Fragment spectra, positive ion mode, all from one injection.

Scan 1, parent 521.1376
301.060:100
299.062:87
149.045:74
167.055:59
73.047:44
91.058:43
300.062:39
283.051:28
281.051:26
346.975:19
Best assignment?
No formula scored well. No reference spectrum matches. Eluted at 12.5 min.

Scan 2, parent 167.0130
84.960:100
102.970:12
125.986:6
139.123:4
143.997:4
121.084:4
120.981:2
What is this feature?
Reads as inorganic or metal-containing ion. Eluted at 3.9 min.

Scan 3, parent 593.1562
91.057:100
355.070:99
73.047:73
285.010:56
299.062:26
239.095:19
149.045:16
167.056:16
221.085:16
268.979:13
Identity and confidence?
Reads as siloxane background ion. Eluted at 12.6 min.

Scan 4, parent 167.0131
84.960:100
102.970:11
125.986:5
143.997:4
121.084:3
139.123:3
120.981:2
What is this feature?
Reads as inorganic or metal-containing ion. Eluted at 3.4 min.

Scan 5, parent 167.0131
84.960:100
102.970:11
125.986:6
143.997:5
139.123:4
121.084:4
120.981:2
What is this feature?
Reads as inorganic or metal-containing ion. Eluted at 6.7 min.

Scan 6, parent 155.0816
155.082:100 (C7H11N2O2+ precursor)
113.964:29
127.087:17 (C6H11N2O+ loss of CO)
70.066:16 (C4H8N+ loss of C3H3NO2)
72.937:10
82.065:6 (C5H8N+ loss of C2H3NO2)
131.974:6
99.092:4 (C5H11N2+ loss of C2O2)
98.060:3 (C5H8NO+ loss of C2H3NO)
113.071:3 (C5H9N2O+ loss of C2H2O)
Identity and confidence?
Composition C7H11N2O2+; not identified further. Class: Carboxylic acids and derivatives. Eluted at 15.1 min.

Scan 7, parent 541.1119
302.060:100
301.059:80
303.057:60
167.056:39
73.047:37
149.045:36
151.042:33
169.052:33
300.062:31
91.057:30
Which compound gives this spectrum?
No formula scored well. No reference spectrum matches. Eluted at 12.5 min.

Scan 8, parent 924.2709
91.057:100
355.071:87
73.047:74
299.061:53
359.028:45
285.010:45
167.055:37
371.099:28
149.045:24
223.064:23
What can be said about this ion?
Reads as siloxane background ion. Eluted at 13.4 min.

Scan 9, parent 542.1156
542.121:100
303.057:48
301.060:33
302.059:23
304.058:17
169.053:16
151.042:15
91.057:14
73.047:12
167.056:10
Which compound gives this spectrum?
No formula scored well. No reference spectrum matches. Eluted at 12.5 min.

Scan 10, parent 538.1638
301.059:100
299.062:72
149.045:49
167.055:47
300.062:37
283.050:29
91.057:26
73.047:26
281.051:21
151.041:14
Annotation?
No formula scored well. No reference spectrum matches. Eluted at 12.7 min.

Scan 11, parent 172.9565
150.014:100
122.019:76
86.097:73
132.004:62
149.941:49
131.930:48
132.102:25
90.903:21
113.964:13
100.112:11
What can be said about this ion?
Reads as inorganic or metal-containing ion. This scan alone may not settle the call. Eluted at 14.4 min.

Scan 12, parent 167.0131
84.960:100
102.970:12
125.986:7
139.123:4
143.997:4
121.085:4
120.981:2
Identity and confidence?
Reads as inorganic or metal-containing ion. Eluted at 1.5 min.

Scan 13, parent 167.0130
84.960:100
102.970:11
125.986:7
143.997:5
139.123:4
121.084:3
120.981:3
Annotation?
Reads as inorganic or metal-containing ion. Eluted at 5.1 min.

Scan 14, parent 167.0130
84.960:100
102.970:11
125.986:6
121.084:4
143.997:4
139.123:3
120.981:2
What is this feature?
Reads as inorganic or metal-containing ion. Eluted at 4.3 min.

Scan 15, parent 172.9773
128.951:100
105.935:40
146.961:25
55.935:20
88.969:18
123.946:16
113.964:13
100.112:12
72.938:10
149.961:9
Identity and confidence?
Reads as inorganic or metal-containing ion. Eluted at 0.8 min.

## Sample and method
Instrument: Q Exactive
Sample: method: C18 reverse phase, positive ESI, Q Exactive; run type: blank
Title: Bacteroides thetaiotaomicron
